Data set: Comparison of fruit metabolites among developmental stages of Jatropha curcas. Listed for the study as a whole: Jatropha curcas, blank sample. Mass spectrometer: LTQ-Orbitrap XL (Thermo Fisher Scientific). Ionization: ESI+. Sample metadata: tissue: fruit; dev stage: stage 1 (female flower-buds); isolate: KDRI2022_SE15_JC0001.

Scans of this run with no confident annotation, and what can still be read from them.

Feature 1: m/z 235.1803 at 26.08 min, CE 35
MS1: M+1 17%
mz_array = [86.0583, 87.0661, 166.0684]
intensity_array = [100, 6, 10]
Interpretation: Tentative composition C14H23N2O+. This scan alone may not settle the call. Much of the strong signal is not assigned to this ion.

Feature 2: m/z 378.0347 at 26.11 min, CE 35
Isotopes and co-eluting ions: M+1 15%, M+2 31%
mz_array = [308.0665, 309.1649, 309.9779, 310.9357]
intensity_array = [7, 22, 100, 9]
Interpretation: Likely inorganic or metal-containing ion.

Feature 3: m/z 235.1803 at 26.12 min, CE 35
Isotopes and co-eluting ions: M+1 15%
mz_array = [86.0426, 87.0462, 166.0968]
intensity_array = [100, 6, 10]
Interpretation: Tentative composition C14H23N2O+. This scan alone may not settle the call. Much of the strong signal is not assigned to this ion.

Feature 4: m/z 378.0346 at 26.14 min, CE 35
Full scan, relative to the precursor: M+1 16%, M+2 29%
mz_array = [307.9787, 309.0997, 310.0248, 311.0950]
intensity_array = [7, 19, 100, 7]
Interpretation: Likely inorganic or metal-containing ion. This scan alone may not settle the call.

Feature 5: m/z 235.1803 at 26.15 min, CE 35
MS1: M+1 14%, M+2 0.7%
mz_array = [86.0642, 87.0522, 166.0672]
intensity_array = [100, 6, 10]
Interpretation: Tentative composition C14H23N2O+. This scan alone may not settle the call. Much of the strong signal is not assigned to this ion.

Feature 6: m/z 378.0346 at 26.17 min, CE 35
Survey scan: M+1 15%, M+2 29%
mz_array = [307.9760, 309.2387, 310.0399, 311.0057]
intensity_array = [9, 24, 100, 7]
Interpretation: Likely inorganic or metal-containing ion. This scan alone may not settle the call.

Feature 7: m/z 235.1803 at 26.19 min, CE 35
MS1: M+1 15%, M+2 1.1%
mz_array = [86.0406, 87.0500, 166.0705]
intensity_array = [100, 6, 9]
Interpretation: Tentative composition C14H23N2O+. This scan alone may not settle the call. Much of the strong signal is not assigned to this ion.

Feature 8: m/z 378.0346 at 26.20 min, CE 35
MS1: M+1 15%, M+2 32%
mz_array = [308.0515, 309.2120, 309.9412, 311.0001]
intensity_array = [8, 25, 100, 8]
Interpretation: Likely inorganic or metal-containing ion.

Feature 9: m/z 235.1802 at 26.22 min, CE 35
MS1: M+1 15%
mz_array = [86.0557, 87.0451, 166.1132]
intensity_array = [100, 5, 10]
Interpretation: Tentative composition C14H23N2O+. This scan alone may not settle the call. Much of the strong signal is not assigned to this ion.

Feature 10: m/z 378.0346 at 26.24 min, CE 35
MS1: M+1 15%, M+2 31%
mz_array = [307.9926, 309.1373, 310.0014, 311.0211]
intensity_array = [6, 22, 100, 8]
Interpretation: Likely inorganic or metal-containing ion. This scan alone may not settle the call.

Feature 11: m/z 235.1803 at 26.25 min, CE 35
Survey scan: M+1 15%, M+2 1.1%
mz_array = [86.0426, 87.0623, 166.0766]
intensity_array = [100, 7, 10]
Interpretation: Tentative composition C14H23N2O+. This scan alone may not settle the call. Much of the strong signal is not assigned to this ion.

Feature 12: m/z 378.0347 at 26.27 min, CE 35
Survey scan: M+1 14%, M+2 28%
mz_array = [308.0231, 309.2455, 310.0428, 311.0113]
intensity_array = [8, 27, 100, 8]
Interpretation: Likely inorganic or metal-containing ion. This scan alone may not settle the call.

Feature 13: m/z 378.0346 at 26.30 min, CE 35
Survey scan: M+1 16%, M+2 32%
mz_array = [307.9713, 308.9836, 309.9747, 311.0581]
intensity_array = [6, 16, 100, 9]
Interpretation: Likely inorganic or metal-containing ion.

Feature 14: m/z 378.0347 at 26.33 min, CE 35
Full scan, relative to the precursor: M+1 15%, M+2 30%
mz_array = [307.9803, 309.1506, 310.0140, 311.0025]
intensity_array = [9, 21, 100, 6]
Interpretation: Likely inorganic or metal-containing ion. This scan alone may not settle the call.

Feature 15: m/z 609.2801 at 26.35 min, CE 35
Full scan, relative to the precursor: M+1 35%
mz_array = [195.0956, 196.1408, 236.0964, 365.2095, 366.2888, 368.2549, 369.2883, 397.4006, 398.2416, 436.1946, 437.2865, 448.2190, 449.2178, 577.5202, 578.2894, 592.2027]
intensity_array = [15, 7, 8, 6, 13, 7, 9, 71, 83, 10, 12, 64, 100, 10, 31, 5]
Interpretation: Tentatively Reserpine, COC(=O)C1C2CC3c4[nH]c5cc(OC)ccc5c4CCN3CC2CC(OC(=O)c2cc(OC)c(OC)c(OC)c2)C1OC (C33H40N2O9, [M+H]+). This scan alone may not settle the call.
Peak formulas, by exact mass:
449.2178 C24H33O8+
437.2865 C32H37O+
436.1946 C22H30NO8+
Structure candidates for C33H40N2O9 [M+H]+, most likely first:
Reserpine, COC(=O)C1C2CC3c4[nH]c5cc(OC)ccc5c4CCN3CC2CC(OC(=O)c2cc(OC)c(OC)c(OC)c2)C1OC, p=52%
Methoserpidine, COC(=O)C1C2CC3c4[nH]c5ccc(OC)cc5c4CCN3CC2CC(OC(=O)c2cc(OC)c(OC)c(OC)c2)C1OC, p=5%
other, p=43%
